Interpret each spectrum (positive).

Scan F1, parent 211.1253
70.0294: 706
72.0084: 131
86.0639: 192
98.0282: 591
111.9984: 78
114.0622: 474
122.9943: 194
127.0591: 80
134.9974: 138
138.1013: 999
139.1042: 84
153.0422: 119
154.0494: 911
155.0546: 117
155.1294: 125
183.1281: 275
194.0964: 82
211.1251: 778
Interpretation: No annotation. Eluted at 3 s.

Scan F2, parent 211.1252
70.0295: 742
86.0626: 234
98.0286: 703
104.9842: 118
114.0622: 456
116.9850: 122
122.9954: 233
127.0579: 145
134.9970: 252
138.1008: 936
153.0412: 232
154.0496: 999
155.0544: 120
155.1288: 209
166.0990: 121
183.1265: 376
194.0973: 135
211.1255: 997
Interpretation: Neutral losses: NH3 to 194.0973. Eluted at 4 s.

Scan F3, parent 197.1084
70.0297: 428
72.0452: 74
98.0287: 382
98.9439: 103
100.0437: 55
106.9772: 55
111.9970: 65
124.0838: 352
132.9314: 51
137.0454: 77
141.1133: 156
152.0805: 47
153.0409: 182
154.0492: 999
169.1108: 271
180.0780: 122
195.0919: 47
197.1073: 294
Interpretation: No confident match or formula. Eluted at 5 s.

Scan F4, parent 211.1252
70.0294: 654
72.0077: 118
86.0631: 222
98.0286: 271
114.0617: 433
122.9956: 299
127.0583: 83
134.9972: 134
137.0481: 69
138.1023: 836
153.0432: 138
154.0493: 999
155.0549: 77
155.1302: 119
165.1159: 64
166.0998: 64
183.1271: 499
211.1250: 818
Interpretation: Unassigned. Eluted at 8 s.

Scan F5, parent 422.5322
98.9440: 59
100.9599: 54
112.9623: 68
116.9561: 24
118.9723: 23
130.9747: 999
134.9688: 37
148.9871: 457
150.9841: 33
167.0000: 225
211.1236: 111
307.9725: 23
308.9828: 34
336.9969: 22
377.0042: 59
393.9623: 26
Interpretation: Likely inorganic or metal-containing ion. Eluted at 9 s.

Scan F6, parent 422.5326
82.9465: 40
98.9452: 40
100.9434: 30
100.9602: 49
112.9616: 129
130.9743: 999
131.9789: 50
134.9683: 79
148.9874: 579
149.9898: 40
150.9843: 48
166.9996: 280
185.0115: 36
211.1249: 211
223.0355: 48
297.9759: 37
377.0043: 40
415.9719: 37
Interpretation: Likely inorganic or metal-containing ion. Eluted at 12 s.

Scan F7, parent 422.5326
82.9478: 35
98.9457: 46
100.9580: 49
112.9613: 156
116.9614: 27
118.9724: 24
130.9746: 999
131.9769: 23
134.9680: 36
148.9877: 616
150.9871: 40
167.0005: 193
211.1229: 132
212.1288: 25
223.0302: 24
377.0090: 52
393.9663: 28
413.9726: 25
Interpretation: Likely inorganic or metal-containing ion. Eluted at 14 s.

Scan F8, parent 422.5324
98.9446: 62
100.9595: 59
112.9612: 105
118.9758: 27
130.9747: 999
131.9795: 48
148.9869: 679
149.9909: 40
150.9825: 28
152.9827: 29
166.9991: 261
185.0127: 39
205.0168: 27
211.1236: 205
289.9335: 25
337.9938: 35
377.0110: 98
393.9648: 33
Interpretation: Likely inorganic or metal-containing ion. Eluted at 16 s.

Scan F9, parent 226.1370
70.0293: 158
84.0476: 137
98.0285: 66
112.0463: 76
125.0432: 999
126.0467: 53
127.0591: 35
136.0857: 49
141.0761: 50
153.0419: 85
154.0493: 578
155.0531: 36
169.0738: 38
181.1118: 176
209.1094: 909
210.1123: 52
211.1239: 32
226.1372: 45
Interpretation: Neutral losses: NH3 to 209.1094. Eluted at 34 s.

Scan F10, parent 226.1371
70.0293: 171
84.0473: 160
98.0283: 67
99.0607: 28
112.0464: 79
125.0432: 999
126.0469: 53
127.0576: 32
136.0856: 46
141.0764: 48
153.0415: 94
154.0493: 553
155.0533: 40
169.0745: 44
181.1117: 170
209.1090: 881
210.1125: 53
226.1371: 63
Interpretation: Neutral losses: NH3 to 209.1090. Eluted at 35 s.

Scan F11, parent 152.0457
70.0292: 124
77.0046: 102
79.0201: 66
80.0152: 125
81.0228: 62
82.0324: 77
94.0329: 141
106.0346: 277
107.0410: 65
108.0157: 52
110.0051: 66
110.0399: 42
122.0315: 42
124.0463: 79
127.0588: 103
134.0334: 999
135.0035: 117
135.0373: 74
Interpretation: Tentative composition C6H6N3O2+. The call may need more than this one scan. Eluted at 37 s.

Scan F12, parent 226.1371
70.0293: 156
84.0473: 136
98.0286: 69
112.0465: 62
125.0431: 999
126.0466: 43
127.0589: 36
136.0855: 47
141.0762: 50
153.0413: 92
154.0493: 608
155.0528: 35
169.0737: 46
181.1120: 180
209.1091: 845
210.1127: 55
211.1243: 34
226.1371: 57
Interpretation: Neutral losses: NH3 to 209.1091. Eluted at 37 s.

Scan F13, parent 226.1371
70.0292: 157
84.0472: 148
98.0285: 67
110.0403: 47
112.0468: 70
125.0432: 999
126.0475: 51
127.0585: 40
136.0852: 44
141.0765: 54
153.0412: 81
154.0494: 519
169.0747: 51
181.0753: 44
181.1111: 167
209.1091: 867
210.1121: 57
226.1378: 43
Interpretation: Neutral losses: NH3 to 209.1091. Eluted at 39 s.

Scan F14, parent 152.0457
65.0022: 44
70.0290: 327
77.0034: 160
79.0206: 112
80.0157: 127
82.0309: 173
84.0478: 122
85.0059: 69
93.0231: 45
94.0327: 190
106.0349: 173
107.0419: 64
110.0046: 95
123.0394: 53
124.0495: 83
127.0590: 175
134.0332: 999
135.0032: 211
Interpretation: Tentative composition C6H6N3O2+. The call may need more than this one scan. Eluted at 39 s.

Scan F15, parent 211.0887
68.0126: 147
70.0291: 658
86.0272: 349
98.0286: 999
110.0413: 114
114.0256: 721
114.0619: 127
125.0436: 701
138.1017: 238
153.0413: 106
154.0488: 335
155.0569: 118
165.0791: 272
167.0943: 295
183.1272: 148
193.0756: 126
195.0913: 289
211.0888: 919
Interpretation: By mass alone: 70.0291 C3H4NO+, 68.0126 C3H2NO+. Eluted at 40 s.

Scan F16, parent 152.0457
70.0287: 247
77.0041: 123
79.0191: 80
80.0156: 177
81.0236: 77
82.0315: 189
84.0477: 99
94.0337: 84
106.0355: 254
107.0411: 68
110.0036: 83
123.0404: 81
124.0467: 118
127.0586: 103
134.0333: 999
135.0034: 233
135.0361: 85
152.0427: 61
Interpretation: Tentative composition C6H6N3O2+. The call may need more than this one scan. Eluted at 41 s.

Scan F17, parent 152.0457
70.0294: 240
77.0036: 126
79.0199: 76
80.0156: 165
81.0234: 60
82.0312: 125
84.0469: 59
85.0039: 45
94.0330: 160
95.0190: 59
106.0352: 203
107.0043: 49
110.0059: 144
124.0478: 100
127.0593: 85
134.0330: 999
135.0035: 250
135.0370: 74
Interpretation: Tentative composition C6H6N3O2+. The call may need more than this one scan. Eluted at 43 s.

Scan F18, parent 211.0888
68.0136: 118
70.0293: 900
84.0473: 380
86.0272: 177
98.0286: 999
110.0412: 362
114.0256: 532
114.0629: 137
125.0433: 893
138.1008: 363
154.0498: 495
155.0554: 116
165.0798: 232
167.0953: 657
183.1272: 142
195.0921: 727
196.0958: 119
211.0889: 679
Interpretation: By mass alone: 70.0293 C3H4NO+, 68.0136 C3H2NO+. Eluted at 43 s.

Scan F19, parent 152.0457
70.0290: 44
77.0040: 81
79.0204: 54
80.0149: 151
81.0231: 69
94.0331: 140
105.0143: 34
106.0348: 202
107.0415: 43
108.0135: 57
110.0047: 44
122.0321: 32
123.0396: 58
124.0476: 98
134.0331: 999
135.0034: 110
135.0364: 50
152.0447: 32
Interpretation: Tentative composition C6H6N3O2+. The call may need more than this one scan. Eluted at 45 s.

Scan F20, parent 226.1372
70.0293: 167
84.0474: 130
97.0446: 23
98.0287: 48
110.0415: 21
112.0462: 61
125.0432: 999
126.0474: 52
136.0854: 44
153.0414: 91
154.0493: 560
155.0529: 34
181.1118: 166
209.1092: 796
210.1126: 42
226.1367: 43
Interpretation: Neutral losses: NH3 to 209.1092. Eluted at 47 s.

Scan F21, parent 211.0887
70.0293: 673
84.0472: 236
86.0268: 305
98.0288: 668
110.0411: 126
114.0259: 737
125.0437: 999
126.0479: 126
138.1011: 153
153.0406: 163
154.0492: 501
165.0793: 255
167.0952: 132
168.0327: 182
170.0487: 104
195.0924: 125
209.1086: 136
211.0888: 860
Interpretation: By mass alone: 70.0293 C3H4NO+. Eluted at 48 s.

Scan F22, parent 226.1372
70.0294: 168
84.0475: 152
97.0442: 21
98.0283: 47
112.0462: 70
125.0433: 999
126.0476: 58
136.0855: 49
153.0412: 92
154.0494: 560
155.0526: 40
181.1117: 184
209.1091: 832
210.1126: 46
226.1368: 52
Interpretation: Neutral losses: NH3 to 209.1091. Eluted at 49 s.

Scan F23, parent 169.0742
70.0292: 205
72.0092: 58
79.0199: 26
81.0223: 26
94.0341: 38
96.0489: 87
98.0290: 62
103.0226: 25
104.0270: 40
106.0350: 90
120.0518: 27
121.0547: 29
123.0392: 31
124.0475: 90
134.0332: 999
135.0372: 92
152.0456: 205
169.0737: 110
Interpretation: By mass alone: 70.0292 C3H4NO+. Eluted at 49 s.

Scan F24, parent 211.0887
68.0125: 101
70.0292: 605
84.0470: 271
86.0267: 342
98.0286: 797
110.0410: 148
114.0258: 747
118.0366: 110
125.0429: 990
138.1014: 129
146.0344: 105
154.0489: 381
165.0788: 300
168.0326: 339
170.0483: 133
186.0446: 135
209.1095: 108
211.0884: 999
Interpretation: By mass alone: 70.0292 C3H4NO+. Eluted at 50 s.

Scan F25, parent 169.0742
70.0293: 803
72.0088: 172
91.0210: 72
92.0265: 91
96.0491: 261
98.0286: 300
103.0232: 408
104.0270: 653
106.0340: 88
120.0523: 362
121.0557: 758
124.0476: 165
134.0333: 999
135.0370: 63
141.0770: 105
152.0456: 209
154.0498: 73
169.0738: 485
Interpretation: By mass alone: 154.0498 C7H8NO3+. Eluted at 52 s.

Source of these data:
Organism listed for the study: Skin microbe isolates
Mass spectrometer: impact HD
Medium: TSB
Extract: SPE HLB, 100% MeOH elution
Material: culture extract of skin isolate
Setting: human skin isolate
Data set: Human Skin Microbiome Isolates
